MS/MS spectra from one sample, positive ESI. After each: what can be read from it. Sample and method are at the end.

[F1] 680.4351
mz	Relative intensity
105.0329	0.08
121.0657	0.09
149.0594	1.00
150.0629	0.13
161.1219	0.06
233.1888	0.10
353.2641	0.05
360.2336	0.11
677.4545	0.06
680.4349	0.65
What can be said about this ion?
Ion formula probably C37H62NO10+. Another ion of the same compound would help confirm this. RT = 476 s.
Fragment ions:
- m/z 105.0329 C7H5O+
- m/z 121.0657 C8H9O+
- m/z 149.0594 C9H9O2+
- m/z 233.1888 C16H25O+
- m/z 360.2336 C25H30NO+
- m/z 680.4349 C37H62NO10+ (precursor)

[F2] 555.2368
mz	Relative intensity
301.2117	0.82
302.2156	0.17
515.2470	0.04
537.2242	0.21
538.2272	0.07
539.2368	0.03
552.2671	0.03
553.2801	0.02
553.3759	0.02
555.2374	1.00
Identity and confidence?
Ion formula probably C33H32N4NaO3+. Another ion of the same compound would help confirm this. RT = 522 s

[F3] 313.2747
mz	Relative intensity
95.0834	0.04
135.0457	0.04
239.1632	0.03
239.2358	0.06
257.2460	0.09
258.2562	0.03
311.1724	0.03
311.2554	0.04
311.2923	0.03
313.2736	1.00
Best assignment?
Ion formula C19H37O3+; adduct and structure open. RT = 471 s

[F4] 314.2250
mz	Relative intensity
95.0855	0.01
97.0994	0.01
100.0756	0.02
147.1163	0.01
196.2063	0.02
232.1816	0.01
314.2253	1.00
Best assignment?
Candidate ion formulas, none certain: C19H28N3O+, score 0.16. By mass alone: 95.0855 C7H11+. RT = 453 s

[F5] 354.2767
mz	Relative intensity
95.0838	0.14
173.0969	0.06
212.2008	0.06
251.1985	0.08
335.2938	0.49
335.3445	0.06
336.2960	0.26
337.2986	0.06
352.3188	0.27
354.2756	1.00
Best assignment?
Ion formula C22H37NNaO+; adduct and structure open. Another ion of the same compound would help confirm this. RT = 453 s

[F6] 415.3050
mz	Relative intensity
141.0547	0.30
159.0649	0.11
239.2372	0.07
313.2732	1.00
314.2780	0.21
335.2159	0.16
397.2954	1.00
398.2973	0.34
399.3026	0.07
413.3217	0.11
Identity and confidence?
Ion formula probably C23H43O6+. RT = 501 s.
Fragment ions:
- m/z 141.0547 C7H9O3+
- m/z 159.0649 C7H11O4+
- m/z 239.2372 C16H31O+
- m/z 313.2732 C19H37O3+
- m/z 397.2954 C23H41O5+ (loss of H2O)

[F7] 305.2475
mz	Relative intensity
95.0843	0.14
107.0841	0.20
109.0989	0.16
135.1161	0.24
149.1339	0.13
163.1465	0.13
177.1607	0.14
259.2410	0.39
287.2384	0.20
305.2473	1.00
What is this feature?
Ion formula C20H33O2+; adduct and structure open. This scan alone may not settle the call. RT = 471 s

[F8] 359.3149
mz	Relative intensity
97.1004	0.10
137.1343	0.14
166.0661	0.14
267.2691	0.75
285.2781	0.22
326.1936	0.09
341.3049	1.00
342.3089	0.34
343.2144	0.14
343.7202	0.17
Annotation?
A weak lead: MG 18:0, C21H42O4, [M+H]+. This scan alone may not settle the call. RT = 540 s.
Fragment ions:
- m/z 97.1004 C7H13+
- m/z 267.2691 C18H35O+ (loss of C3H8O3)
- m/z 285.2781 C18H37O2+ (loss of C3H6O2)
- m/z 341.3049 C21H41O3+ (loss of H2O)

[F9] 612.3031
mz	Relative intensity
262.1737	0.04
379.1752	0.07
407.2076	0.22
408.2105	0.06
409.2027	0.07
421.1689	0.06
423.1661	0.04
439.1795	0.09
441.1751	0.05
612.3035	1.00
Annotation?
Not annotated. RT = 471 s

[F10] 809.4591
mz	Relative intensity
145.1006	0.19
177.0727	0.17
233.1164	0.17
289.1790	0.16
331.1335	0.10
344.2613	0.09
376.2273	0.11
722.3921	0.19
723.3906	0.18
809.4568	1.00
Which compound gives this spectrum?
By mass alone: 145.1006 C11H13+. RT = 489 s

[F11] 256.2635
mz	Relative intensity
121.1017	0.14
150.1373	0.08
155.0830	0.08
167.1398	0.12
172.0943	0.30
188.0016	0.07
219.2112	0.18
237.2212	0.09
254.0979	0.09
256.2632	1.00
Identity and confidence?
Ion formula probably C16H34NO+. This scan alone may not settle the call. RT = 469 s

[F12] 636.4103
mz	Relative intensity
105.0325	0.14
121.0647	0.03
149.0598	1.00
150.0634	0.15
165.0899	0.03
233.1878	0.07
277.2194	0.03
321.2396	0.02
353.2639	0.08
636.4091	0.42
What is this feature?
C35H58NO9+; most likely C35H54O9 as [M+NH4]+. No structure assigned. Class: Benzene and substituted derivatives. RT = 482 s.
Fragment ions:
- m/z 105.0325 C7H5O+
- m/z 149.0598 C9H9O2+
- m/z 636.4091 C35H58NO9+ (precursor)
Possible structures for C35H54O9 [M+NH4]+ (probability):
- CC(C)(C)CC(C)(C)c1ccc(OCCOCCOCCOCCOCCOCCOCCOC(=O)c2ccccc2)cc1 (in silico) (0.17)
- CCCCCCCCc1ccc(OCCOCCOCCOCCOCCOCCOCCOC(=O)c2ccccc2)cc1 (0.04)
- none of these (0.79)

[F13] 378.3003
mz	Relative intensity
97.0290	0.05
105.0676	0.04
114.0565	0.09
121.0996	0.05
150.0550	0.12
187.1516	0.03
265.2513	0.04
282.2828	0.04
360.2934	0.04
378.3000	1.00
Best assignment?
Ion formula C23H40NO3+; adduct and structure open. This scan alone may not settle the call. RT = 553 s

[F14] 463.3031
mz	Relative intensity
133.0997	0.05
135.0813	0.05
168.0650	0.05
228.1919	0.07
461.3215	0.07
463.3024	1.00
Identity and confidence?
Ion formula probably C25H44NaO6+. Another ion of the same compound would help confirm this. RT = 510 s

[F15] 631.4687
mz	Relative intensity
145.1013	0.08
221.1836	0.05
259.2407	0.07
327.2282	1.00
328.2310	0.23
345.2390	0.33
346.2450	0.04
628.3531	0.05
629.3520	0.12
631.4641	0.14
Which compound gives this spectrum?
Ion formula probably C40H64NaO4+. RT = 485 s.
Fragment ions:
- m/z 145.1013 C11H13+
- m/z 327.2282 C20H32NaO2+
- m/z 345.2390 C20H34NaO3+
- m/z 631.4641 C40H64NaO4+ (precursor)

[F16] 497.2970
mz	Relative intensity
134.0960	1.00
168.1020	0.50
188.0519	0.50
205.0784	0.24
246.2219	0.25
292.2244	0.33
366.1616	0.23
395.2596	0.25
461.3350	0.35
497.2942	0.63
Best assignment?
By mass alone: 134.0960 C9H12N+. RT = 458 s

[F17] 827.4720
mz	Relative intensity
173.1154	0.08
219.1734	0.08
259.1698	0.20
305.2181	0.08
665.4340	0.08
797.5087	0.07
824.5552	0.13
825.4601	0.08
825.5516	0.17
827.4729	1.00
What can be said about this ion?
No confident match or formula. RT = 546 s

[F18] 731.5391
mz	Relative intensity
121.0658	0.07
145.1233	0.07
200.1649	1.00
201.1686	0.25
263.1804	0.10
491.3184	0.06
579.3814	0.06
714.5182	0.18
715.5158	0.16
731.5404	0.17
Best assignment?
By mass alone: 145.1233 C8H17O2+, 121.0658 C8H9O+. RT = 547 s

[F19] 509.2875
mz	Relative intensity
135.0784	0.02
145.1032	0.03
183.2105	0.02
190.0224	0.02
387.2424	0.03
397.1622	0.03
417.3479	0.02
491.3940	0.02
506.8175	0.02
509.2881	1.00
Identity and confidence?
Ion formula C29H42NaO6+; adduct and structure open. Another ion of the same compound would help confirm this. RT = 499 s

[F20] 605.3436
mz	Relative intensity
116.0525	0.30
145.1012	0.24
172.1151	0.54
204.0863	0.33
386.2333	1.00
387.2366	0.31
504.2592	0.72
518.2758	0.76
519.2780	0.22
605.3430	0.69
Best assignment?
By mass alone: 145.1012 C11H13+. RT = 475 s

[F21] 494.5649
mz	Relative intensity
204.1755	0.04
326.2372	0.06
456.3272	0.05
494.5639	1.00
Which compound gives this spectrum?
Ion formula probably C34H72N+. This scan alone may not settle the call. RT = 542 s

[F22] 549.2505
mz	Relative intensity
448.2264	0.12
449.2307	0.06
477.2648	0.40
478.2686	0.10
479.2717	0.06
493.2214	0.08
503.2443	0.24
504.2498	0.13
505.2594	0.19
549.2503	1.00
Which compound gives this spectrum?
C33H33N4O4+; most likely C33H32N4O4 as [M+H]+. No structure assigned. Class: Tetrapyrroles and derivatives. RT = 532 s.
Fragment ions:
- m/z 448.2264 C31H30NO2+
- m/z 477.2648 C31H33N4O+ (loss of C2O3)
- m/z 493.2214 C30H29N4O3+ (loss of C3H4O)
- m/z 503.2443 C32H31N4O2+ (loss of CH2O2)
- m/z 504.2498 C32H32N4O2+•
- m/z 505.2594 C32H33N4O2+ (loss of CO2)
- m/z 549.2503 C33H33N4O4+ (precursor)
Possible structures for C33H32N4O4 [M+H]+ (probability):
- C=Cc1c(C)c2cc3nc4c5c6nc(cc7[nH]c(cc1[nH]2)c(C)c7CC)C(C)=C6C(=O)OC5(O)C(=O)CCC4C3C (0.10)
- C=CC1=C(C)c2cc3[nH]c(c4c5[nH]c(cc6nc(cc1n2)C(C)=C6CC)c(C)c5C(=O)OC4=O)C(CCC=O)C3C (in silico) (0.09)
- none of these (0.81)

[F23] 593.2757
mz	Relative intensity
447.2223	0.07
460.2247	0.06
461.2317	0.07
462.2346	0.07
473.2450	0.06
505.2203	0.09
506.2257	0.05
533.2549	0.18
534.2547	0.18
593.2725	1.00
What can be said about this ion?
Ion formula probably C35H37N4O5+. RT = 513 s.
Fragment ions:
- m/z 505.2203 C31H29N4O3+ (loss of C4H8O2)
- m/z 533.2549 C33H33N4O3+ (loss of C2H4O2)
- m/z 534.2547 C34H34N2O4+•
- m/z 593.2725 C35H37N4O5+ (precursor)

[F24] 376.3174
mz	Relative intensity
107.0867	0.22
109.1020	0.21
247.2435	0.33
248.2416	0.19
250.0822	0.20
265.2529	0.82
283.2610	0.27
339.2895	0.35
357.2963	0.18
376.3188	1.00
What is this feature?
Ion formula probably C22H43NNaO2+. Another ion of the same compound would help confirm this. RT = 485 s.
Fragment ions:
- m/z 109.1020 C8H13+
- m/z 247.2435 C18H31+
- m/z 265.2529 C18H33O+
- m/z 376.3188 C22H43NNaO2+ (precursor)

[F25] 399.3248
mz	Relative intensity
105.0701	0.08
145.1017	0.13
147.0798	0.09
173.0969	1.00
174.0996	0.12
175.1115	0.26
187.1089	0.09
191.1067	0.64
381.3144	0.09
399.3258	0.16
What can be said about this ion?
Tentatively CC(C)CCCC(C)C1CCC2C3=C(CCC21C)C1(C)CCC(O)CC1=CC3=O or a related isomer (C27H42O2, [M+H]+). Class: Steroids and steroid derivatives. RT = 524 s.
Fragment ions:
- m/z 105.0701 C8H9+
- m/z 145.1017 C11H13+
- m/z 147.0798 C10H11O+
- m/z 173.0969 C12H13O+
- m/z 175.1115 C12H15O+
- m/z 191.1067 C12H15O2+
- m/z 381.3144 C27H41O+ (loss of H2O)
- m/z 399.3258 C27H43O2+ (precursor)
Possible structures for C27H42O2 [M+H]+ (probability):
- CC(C)CCCC(C)C1CCC2C3=C(CCC21C)C1(C)CCC(O)CC1=CC3=O (0.44)
- CC1=C(C=CC2=CCCC3(C)C2CCC3C(C)CCCC(C)C)CC(O)CC1=O (0.07)
- none of these (0.49)

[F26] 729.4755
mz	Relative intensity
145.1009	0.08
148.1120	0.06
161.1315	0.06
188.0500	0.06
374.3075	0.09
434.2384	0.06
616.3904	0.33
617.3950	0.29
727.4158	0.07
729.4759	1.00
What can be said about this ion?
C38H66N4NaO8+; most likely C38H66N4O8 as [M+Na]+. No structure assigned. Class: Peptidomimetics. This scan alone may not settle the call. RT = 460 s.
Fragment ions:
- m/z 145.1009 C11H13+
- m/z 148.1120 C10H14N+
- m/z 161.1315 C12H17+
- m/z 374.3075 C24H40NO2+
- m/z 616.3904 C32H55N3NaO7+
- m/z 729.4759 C38H66N4NaO8+ (precursor)

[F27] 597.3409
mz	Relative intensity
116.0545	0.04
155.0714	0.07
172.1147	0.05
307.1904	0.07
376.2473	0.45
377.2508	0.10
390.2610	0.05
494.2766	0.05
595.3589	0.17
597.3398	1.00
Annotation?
C33H50NaO8+; most likely C33H50O8 as [M+Na]+. No structure assigned. Another ion of the same compound would help confirm this. RT = 489 s.
Fragment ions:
- m/z 307.1904 C18H27O4+
- m/z 597.3398 C33H50NaO8+ (precursor)

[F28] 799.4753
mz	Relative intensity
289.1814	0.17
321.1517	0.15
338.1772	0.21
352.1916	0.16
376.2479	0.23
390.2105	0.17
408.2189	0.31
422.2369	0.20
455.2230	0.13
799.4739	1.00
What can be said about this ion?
Unknown. RT = 503 s

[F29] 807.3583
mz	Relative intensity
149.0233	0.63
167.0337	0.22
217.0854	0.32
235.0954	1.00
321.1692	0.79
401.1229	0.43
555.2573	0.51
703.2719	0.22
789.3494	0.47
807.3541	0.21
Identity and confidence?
Neutral losses: H2O to 789.3494. RT = 480 s

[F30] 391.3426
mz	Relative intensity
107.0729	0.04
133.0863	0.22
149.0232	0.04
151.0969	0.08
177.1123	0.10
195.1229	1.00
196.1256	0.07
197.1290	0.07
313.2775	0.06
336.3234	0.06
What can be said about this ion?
Tentatively 2-[2-[2-(2-tetradecoxyethoxy)ethoxy]ethoxy]ethanol, CCCCCCCCCCCCCCOCCOCCOCCOCCO or a related isomer (C22H46O5, [M+H]+). Class: Organooxygen compounds. RT = 471 s.
Fragment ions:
- m/z 151.0969 C6H15O4+
- m/z 195.1229 C8H19O5+
Possible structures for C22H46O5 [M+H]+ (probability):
- 2-[2-[2-(2-tetradecoxyethoxy)ethoxy]ethoxy]ethanol, CCCCCCCCCCCCCCOCCOCCOCCOCCO (0.57)
- none of these (0.43)

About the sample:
Source: Cyanobacteria
MS platform: maXis
Project: Cyanobacteria Plate 32 33 34
Tags: cyanobacterial extracts
